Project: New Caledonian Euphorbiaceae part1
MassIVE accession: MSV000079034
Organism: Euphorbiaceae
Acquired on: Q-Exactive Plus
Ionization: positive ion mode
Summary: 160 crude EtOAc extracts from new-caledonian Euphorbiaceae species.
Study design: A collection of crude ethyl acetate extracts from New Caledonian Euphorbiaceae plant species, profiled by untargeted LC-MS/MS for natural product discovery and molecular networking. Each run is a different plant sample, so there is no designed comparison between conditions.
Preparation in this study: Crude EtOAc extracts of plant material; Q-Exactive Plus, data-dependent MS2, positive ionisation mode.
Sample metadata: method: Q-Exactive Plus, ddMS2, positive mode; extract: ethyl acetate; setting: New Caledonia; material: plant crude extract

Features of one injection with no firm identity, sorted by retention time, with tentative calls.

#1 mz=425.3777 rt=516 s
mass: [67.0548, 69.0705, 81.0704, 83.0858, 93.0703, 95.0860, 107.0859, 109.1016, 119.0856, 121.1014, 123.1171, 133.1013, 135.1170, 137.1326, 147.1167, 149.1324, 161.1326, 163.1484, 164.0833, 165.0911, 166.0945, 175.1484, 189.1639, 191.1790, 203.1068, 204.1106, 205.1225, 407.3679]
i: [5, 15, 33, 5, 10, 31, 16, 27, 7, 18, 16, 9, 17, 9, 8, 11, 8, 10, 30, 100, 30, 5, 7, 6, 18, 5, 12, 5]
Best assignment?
Low-mass fragments fit 165.0911 C10H13O2+, 163.1484 C12H19+, 161.1326 C12H17+, 149.1324 C11H17+, 147.1167 C11H15+, 137.1326 C10H17+, 135.1170 C10H15+, 133.1013 C10H13+, 123.1171 C9H15+, 119.0856 C9H11+, 109.1016 C8H13+, 107.0859 C8H11+, 95.0860 C7H11+, 93.0703 C7H9+, 83.0858 C6H11+.

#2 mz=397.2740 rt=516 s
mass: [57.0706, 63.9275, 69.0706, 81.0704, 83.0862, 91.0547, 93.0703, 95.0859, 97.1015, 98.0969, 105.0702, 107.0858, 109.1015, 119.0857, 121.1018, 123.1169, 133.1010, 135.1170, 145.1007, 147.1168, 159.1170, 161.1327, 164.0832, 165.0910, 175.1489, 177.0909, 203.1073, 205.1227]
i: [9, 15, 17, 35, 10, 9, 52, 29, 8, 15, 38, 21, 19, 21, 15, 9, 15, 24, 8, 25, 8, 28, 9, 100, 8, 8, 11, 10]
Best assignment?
Low-mass fragments fit 165.0910 C10H13O2+, 161.1327 C12H17+, 159.1170 C12H15+, 147.1168 C11H15+, 135.1170 C10H15+, 133.1010 C10H13+, 123.1169 C9H15+, 119.0857 C9H11+, 109.1015 C8H13+, 107.0858 C8H11+, 105.0702 C8H9+, 98.0969 C6H12N+, 97.1015 C7H13+, 95.0859 C7H11+, 93.0703 C7H9+, 91.0547 C7H7+.

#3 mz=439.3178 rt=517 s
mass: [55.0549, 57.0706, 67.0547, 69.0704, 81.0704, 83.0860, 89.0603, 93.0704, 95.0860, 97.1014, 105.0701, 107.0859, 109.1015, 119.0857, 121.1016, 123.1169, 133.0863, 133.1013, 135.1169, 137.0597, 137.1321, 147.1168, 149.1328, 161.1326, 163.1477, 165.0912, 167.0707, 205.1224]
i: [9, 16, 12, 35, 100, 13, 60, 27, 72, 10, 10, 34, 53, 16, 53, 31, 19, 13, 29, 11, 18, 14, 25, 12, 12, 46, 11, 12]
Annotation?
Low-mass fragments fit 167.0707 C9H11O3+, 165.0912 C10H13O2+, 163.1477 C12H19+, 161.1326 C12H17+, 149.1328 C11H17+, 147.1168 C11H15+, 137.1321 C10H17+, 137.0597 C8H9O2+, 135.1169 C10H15+, 133.1013 C10H13+, 133.0863 C6H13O3+, 123.1169 C9H15+, 119.0857 C9H11+, 109.1015 C8H13+, 107.0859 C8H11+, 105.0701 C8H9+, 97.1014 C7H13+, 95.0860 C7H11+, 83.0860 C6H11+.

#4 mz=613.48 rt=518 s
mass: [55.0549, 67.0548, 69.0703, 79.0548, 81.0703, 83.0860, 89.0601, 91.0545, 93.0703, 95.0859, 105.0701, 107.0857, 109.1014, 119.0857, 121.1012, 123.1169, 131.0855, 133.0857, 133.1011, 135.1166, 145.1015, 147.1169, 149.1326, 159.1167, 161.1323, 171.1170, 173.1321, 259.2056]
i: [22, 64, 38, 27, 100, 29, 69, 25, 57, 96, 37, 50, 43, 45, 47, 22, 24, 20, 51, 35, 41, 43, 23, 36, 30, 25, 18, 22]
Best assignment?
Low-mass fragments fit 173.1321 C13H17+, 171.1170 C13H15+, 161.1323 C12H17+, 159.1167 C12H15+, 149.1326 C11H17+, 147.1169 C11H15+, 145.1015 C11H13+, 135.1166 C10H15+, 133.1011 C10H13+, 133.0857 C6H13O3+, 131.0855 C10H11+, 123.1169 C9H15+, 119.0857 C9H11+, 109.1014 C8H13+, 107.0857 C8H11+, 105.0701 C8H9+, 95.0859 C7H11+, 93.0703 C7H9+, 91.0545 C7H7+, 89.0601 C4H9O2+, 83.0860 C6H11+, 81.0703 C6H9+, 69.0703 C5H9+.

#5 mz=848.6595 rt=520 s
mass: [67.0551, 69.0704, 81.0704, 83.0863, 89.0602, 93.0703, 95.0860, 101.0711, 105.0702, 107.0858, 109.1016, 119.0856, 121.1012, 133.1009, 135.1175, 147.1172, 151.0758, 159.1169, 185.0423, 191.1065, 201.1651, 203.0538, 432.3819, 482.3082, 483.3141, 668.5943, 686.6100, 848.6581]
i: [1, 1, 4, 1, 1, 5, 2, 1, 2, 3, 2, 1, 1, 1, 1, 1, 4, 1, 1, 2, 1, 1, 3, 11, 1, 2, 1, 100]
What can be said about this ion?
Low-mass fragments fit 159.1169 C12H15+, 151.0758 C9H11O2+, 147.1172 C11H15+, 133.1009 C10H13+, 119.0856 C9H11+, 109.1016 C8H13+, 107.0858 C8H11+, 105.0702 C8H9+, 101.0711 C4H9N2O+, 95.0860 C7H11+, 93.0703 C7H9+, 89.0602 C4H9O2+.

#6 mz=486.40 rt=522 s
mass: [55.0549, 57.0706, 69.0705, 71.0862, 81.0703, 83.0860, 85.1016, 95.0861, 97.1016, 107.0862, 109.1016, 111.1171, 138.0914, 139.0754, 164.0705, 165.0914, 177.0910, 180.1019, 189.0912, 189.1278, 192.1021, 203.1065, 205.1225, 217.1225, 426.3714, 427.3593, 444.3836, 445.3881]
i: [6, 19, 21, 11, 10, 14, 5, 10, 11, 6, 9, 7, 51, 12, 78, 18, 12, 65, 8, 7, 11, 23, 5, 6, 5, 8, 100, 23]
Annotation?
Low-mass fragments fit 165.0914 C10H13O2+, 139.0754 C8H11O2+, 138.0914 C8H12NO+, 111.1171 C8H15+, 109.1016 C8H13+, 97.1016 C7H13+, 85.1016 C6H13+, 83.0860 C6H11+, 81.0703 C6H9+.

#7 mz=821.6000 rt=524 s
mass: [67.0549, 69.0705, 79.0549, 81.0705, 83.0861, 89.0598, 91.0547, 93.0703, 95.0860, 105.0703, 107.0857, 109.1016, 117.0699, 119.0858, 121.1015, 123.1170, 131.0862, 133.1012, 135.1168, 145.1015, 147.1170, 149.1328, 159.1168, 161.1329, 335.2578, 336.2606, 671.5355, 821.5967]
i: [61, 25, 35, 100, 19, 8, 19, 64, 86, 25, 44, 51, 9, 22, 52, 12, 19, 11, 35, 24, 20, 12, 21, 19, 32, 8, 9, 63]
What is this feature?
Low-mass fragments fit 161.1329 C12H17+, 159.1168 C12H15+, 149.1328 C11H17+, 147.1170 C11H15+, 145.1015 C11H13+, 135.1168 C10H15+, 133.1012 C10H13+, 123.1170 C9H15+, 119.0858 C9H11+, 117.0699 C9H9+, 109.1016 C8H13+, 107.0857 C8H11+, 105.0703 C8H9+, 95.0860 C7H11+, 93.0703 C7H9+, 91.0547 C7H7+, 89.0598 C4H9O2+.

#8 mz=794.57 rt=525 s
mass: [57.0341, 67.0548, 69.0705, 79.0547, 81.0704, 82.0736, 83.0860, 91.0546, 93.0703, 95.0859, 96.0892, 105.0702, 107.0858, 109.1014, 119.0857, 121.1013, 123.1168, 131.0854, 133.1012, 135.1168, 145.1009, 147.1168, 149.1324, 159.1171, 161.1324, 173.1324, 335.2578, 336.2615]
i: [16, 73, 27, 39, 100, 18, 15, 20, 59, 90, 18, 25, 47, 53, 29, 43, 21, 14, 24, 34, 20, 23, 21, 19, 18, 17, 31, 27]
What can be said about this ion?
Low-mass fragments fit 173.1324 C13H17+, 161.1324 C12H17+, 159.1171 C12H15+, 149.1324 C11H17+, 147.1168 C11H15+, 145.1009 C11H13+, 135.1168 C10H15+, 133.1012 C10H13+, 131.0854 C10H11+, 123.1168 C9H15+, 119.0857 C9H11+, 109.1014 C8H13+, 107.0858 C8H11+, 105.0702 C8H9+, 95.0859 C7H11+, 93.0703 C7H9+, 91.0546 C7H7+, 83.0860 C6H11+, 81.0704 C6H9+, 79.0547 C6H7+.

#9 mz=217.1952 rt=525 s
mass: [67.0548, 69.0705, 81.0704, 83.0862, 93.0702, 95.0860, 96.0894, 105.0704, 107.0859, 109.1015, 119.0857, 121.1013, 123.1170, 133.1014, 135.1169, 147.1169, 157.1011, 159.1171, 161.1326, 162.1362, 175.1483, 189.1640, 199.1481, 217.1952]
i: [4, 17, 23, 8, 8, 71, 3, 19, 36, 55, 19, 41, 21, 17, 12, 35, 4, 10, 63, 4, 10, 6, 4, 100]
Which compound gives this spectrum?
Possibly a dimer of the ion at 109.1015. Low-mass fragments fit 161.1326 C12H17+, 159.1171 C12H15+, 147.1169 C11H15+, 135.1169 C10H15+, 133.1014 C10H13+, 123.1170 C9H15+, 119.0857 C9H11+, 109.1015 C8H13+, 107.0859 C8H11+, 105.0704 C8H9+, 95.0860 C7H11+, 93.0702 C7H9+.

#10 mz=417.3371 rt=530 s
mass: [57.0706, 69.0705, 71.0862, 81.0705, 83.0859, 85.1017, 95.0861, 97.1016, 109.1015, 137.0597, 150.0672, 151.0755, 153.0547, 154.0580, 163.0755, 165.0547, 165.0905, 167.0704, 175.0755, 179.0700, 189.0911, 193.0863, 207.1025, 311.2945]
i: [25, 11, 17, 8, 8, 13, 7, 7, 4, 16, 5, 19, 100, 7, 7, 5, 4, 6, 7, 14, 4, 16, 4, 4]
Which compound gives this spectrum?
Low-mass fragments fit 167.0704 C9H11O3+, 153.0547 C8H9O3+, 151.0755 C9H11O2+, 137.0597 C8H9O2+, 97.1016 C7H13+, 83.0859 C6H11+.

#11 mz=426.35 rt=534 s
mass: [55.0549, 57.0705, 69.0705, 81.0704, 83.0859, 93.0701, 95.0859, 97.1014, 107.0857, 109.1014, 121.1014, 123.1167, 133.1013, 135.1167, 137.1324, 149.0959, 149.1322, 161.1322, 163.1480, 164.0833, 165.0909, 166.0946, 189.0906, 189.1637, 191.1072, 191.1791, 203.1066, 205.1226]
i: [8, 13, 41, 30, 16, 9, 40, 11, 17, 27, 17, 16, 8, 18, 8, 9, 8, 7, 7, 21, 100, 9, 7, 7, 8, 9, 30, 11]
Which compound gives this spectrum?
Low-mass fragments fit 163.1480 C12H19+, 161.1322 C12H17+, 149.1322 C11H17+, 149.0959 C10H13O+, 137.1324 C10H17+, 135.1167 C10H15+, 133.1013 C10H13+, 123.1167 C9H15+, 109.1014 C8H13+, 107.0857 C8H11+, 97.1014 C7H13+, 95.0859 C7H11+, 93.0701 C7H9+, 83.0859 C6H11+, 81.0704 C6H9+.

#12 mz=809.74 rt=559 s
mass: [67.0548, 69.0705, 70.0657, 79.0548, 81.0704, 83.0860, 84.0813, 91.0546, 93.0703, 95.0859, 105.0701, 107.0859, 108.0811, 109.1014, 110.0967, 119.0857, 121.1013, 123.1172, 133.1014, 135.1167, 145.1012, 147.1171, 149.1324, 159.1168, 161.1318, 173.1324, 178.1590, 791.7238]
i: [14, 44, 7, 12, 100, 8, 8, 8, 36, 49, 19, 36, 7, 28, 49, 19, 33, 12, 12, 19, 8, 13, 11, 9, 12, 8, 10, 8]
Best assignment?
Low-mass fragments fit 173.1324 C13H17+, 159.1168 C12H15+, 149.1324 C11H17+, 147.1171 C11H15+, 145.1012 C11H13+, 135.1167 C10H15+, 133.1014 C10H13+, 123.1172 C9H15+, 119.0857 C9H11+, 110.0967 C7H12N+, 109.1014 C8H13+, 108.0811 C7H10N+, 107.0859 C8H11+, 105.0701 C8H9+, 95.0859 C7H11+, 93.0703 C7H9+, 91.0546 C7H7+, 83.0860 C6H11+, 81.0704 C6H9+.

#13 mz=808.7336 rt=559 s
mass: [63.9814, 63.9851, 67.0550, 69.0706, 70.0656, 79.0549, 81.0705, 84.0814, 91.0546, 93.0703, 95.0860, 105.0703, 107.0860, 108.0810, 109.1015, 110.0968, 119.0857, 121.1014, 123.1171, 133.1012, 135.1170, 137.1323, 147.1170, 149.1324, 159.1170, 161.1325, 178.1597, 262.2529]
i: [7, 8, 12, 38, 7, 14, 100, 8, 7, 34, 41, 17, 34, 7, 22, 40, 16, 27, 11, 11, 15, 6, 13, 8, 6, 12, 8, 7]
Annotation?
Low-mass fragments fit 161.1325 C12H17+, 159.1170 C12H15+, 149.1324 C11H17+, 147.1170 C11H15+, 137.1323 C10H17+, 135.1170 C10H15+, 133.1012 C10H13+, 123.1171 C9H15+, 119.0857 C9H11+, 110.0968 C7H12N+, 109.1015 C8H13+, 108.0810 C7H10N+, 107.0860 C8H11+, 105.0703 C8H9+, 95.0860 C7H11+, 93.0703 C7H9+, 91.0546 C7H7+, 70.0656 C4H8N+.

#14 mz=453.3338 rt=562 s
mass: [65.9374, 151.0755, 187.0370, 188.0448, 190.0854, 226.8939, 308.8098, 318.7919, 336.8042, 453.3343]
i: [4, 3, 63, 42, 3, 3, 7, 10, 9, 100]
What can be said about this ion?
Not annotated.

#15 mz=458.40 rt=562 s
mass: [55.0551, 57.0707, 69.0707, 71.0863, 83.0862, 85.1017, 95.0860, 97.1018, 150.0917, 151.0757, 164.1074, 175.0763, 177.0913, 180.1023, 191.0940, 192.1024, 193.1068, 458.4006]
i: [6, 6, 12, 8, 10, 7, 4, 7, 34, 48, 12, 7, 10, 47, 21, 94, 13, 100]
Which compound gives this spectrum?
Low-mass fragments fit 164.1074 C10H14NO+, 151.0757 C9H11O2+, 150.0917 C9H12NO+.

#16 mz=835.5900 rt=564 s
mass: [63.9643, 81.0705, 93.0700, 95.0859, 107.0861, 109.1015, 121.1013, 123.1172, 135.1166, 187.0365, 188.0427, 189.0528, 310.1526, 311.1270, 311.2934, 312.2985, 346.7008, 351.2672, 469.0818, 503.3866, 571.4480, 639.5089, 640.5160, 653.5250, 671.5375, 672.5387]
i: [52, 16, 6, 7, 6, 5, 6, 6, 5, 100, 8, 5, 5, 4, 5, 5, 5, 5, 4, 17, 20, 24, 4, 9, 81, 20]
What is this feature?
Low-mass fragments fit 135.1166 C10H15+, 123.1172 C9H15+, 95.0859 C7H11+, 93.0700 C7H9+.

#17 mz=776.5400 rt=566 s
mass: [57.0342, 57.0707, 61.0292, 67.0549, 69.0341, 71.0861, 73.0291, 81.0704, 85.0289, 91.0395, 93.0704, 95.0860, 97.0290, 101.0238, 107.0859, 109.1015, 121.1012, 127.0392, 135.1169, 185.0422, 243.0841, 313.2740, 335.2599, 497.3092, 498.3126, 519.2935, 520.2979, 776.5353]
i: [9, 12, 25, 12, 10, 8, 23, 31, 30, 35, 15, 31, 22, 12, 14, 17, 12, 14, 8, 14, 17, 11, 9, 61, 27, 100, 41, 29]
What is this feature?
Low-mass fragments fit 135.1169 C10H15+, 127.0392 C6H7O3+, 109.1015 C8H13+, 107.0859 C8H11+, 101.0238 C4H5O3+, 95.0860 C7H11+, 91.0395 C3H7O3+, 85.0289 C4H5O2+, 81.0704 C6H9+.

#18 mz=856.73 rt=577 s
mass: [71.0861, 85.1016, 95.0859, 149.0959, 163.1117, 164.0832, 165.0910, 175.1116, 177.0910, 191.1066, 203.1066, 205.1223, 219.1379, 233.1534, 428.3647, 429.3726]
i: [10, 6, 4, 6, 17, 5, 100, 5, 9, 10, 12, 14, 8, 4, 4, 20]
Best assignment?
Low-mass fragments fit 163.1117 C11H15O+, 149.0959 C10H13O+, 85.1016 C6H13+.

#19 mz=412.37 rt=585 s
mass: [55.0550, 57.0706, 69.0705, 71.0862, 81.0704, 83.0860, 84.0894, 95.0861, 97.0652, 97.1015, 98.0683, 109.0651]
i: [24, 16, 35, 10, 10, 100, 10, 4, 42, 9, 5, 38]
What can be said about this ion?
Low-mass fragments fit 109.0651 C7H9O+, 97.1015 C7H13+, 97.0652 C6H9O+, 83.0860 C6H11+.
